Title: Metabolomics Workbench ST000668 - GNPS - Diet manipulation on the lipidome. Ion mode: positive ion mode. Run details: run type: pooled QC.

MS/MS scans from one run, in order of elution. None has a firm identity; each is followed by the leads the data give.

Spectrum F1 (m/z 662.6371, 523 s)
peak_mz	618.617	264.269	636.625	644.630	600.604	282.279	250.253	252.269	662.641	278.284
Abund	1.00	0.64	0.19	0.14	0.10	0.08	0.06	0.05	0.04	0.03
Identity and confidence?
Mass differences fit H2O to 644.630. Assigned ions: 644.630 C43H82NO2+, 636.625 C41H82NO3+, 618.617 C41H80NO2+, 600.604 C41H78NO+, 282.279 C18H36NO+, 264.269 C18H34N+. Best ion formula, uncertain: C43H84NO3+. (p = 0.76)

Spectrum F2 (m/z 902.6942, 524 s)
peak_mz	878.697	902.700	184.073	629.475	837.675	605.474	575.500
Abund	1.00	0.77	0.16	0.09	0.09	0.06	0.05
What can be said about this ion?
Best ion formula, uncertain: C54H97NO7P+.

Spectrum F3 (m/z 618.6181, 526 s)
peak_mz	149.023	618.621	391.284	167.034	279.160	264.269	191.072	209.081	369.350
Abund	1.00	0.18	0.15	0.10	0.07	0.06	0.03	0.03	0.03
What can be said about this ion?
Best ion formula, uncertain: C41H80NO2+. Much of the strong signal is not assigned to this ion.

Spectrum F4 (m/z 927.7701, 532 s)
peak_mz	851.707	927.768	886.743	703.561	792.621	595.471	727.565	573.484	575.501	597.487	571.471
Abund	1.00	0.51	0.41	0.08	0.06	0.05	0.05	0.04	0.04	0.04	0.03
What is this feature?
Best ion formula, uncertain: C57H103N2O7+. Another ion of the same compound would help confirm this. (p = 0.77)

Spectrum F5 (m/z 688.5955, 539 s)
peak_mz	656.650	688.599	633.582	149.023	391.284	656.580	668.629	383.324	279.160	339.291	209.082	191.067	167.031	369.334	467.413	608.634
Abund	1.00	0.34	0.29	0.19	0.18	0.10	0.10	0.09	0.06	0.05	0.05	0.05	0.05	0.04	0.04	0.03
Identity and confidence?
Likely inorganic or metal-containing ion. (p = 0.80)

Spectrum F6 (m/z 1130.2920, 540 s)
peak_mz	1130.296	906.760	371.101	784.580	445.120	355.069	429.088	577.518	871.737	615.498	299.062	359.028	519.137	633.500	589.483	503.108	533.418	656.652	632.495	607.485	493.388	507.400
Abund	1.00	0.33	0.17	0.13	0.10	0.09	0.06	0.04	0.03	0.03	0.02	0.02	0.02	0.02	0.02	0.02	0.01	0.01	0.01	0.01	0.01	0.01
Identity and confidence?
Likely siloxane background ion. This scan alone may not settle the call. (p = 0.93)

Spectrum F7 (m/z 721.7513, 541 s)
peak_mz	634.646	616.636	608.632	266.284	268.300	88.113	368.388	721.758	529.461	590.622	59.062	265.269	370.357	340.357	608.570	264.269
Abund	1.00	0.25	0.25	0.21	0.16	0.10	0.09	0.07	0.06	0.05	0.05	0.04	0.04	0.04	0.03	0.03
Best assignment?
By mass alone: 88.113 C5H14N+. Ranked ion formulas (unconfirmed): C47H97N2O2+ 0.24.

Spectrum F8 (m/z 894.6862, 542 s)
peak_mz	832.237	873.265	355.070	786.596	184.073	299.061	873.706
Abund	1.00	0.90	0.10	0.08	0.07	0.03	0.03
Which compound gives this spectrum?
Best ion formula, uncertain: C52H97NO8P+. This scan alone may not settle the call.
